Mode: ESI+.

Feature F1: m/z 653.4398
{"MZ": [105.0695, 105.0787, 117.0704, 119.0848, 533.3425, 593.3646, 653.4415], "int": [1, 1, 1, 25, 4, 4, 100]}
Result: Ion formula probably C40H61O7+. This ion alone may not settle the call. Elutes at 5.4 min.

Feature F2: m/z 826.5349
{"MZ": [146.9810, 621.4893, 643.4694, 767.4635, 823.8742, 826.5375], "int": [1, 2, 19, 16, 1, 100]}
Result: Neutral losses: C3H9N to 767.4635. Main product ions: 767.4635 C43H69NaO8P+, 621.4893 C41H65O4+, 146.9810 C2H5NaO4P+. C46H78NNaO8P+; most likely C46H78NO8P as [M+Na]+. No structure assigned. Elutes at 5.6 min.

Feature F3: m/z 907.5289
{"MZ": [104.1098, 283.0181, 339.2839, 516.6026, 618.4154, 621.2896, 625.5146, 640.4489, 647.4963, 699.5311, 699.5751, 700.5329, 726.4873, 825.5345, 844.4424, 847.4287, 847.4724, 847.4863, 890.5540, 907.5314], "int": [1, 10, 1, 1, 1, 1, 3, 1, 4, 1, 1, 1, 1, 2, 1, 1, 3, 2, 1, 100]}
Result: Fragments: 847.4724 C44H73NaO12P+, 699.5751 C41H79O8+, 283.0181 C6H13NaO9P+. Likely the lipid PI 38:5 (C47H81O13P, [M+Na]+). Elutes at 5.4 min.

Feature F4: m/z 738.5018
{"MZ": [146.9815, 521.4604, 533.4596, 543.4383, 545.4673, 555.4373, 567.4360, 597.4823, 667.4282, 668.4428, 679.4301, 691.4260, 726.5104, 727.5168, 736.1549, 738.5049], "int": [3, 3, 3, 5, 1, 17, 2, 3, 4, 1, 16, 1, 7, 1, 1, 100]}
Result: Neutral losses: C3H9N to 679.4301, C2H8NO4P to 597.4823. C39H74NNaO8P+; most likely C39H74NO8P as [M+Na]+. No structure assigned. Class: Glycerophospholipids. Elutes at 5.5 min.

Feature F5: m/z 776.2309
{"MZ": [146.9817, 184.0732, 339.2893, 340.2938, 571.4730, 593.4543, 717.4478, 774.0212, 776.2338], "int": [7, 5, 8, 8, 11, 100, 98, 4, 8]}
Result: Reads as siloxane background ion. A better scan would help confirm this. Elutes at 5.6 min.

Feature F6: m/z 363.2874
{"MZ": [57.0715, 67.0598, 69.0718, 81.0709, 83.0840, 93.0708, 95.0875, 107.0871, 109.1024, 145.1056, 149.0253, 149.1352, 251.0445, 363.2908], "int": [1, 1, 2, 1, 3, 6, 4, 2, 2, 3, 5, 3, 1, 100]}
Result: Fragments with one fitting formula: 93.0708 C7H9+, 81.0709 C6H9+. No confident formula. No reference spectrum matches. Elutes at 5.5 min.

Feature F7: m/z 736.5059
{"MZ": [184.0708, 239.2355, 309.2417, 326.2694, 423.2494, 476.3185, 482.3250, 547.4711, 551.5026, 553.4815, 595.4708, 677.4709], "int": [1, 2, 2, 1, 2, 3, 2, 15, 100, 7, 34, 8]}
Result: Ion formula probably C40H76KNO6P+. This ion alone may not settle the call. Elutes at 5.6 min.

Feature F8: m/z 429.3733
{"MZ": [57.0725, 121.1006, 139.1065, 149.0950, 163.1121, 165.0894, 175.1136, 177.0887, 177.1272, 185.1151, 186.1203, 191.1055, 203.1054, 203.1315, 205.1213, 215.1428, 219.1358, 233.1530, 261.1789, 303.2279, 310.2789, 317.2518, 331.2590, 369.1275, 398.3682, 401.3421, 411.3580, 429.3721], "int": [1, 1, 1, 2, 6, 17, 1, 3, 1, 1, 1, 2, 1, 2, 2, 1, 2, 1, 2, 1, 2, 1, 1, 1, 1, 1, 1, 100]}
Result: Peaks explained: 401.3421 C27H45O2+, 215.1428 C15H19O+, 205.1213 C13H17O2+, 191.1055 C12H15O2+, 163.1121 C11H15O+, 149.0950 C10H13O+. Composition C29H49O2+; not identified further. Elutes at 5.5 min.

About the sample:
Sample origin: Homo sapiens
Time: 24 h
Material: cells
Medium: delipidated serum DMEM
Treatment: oleic acid
Strain: Huh7 Lok cell line
Genotype: GCKR P446L variant overexpression
Method: QTOF positive mode
Dose: 200 uM
Data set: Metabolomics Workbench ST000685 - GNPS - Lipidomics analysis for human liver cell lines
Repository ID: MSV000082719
